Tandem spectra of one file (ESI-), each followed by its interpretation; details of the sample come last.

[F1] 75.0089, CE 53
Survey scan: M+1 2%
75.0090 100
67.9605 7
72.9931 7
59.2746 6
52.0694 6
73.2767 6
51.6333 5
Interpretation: Ion formula probably C2H3O3-. Eluted at 1085 s.

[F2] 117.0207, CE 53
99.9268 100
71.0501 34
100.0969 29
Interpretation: Ion formula probably C5HN4-. This ion alone may not settle the call. Some main peaks are unassigned, so the spectrum may be mixed. The spectrum may be mixed. Eluted at 1086 s.

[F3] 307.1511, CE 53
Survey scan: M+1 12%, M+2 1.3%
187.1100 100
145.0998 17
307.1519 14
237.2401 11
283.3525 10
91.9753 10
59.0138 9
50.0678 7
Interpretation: Likely formula C12H24N2O7 ([M-H]-, ion C12H23N2O7-). This scan alone may not settle the call. Confidence 0.91. Eluted at 1085 s.
Candidates for C12H24N2O7 [M-H]-, with the chance of each: NC(CCCCNC1OC(CO)C(O)C(O)C1O)C(=O)O, p=15%; fructosyl-lysine, NC(CCCCNCC(=O)C(O)C(O)C(O)CO)C(=O)O, p=11%; NC(CCCCNC(C=O)C(O)C(O)C(O)CO)C(=O)O, p=6%; not listed, p=68%
Assigned peaks: 59.0138 C2H3O2-; 187.1100 C8H15N2O3-; 307.1519 precursor

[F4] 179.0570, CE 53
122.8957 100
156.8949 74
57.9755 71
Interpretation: Ion formula probably C7H7N4O2-. This scan alone may not settle the call. Some main peaks are unassigned, so the spectrum may be mixed. The spectrum may be mixed. Eluted at 1082 s.

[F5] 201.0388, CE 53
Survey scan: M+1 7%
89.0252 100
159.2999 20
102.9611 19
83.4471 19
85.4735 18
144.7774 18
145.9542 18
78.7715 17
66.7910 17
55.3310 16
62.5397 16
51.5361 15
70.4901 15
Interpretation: Ion formula probably C7H6N4NaO2-. This ion alone may not settle the call. Some main peaks are unassigned, so the spectrum may be mixed. Eluted at 1082 s.

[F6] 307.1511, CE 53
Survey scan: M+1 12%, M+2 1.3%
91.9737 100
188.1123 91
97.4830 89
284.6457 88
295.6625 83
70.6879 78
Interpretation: The ion is C12H23N2O7-. This scan alone may not settle the call. Some main peaks are unassigned, so the spectrum may be mixed. Eluted at 1086 s.

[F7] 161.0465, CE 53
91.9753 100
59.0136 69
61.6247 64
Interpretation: Ion formula probably C7H5N4O-. This ion alone may not settle the call. The spectrum may be mixed. Eluted at 1089 s.

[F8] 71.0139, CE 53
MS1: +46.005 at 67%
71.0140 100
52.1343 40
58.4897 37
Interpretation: Ion formula probably C3H3O2-. Possibly formed in the source. Eluted at 1083 s.

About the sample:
Species: Rattus norvegicus
Acquired on: Thermo Q Exactive Orbitrap
Material: serum
Treatment: vehicle (saline)
Time: 3 weeks treatment
Health: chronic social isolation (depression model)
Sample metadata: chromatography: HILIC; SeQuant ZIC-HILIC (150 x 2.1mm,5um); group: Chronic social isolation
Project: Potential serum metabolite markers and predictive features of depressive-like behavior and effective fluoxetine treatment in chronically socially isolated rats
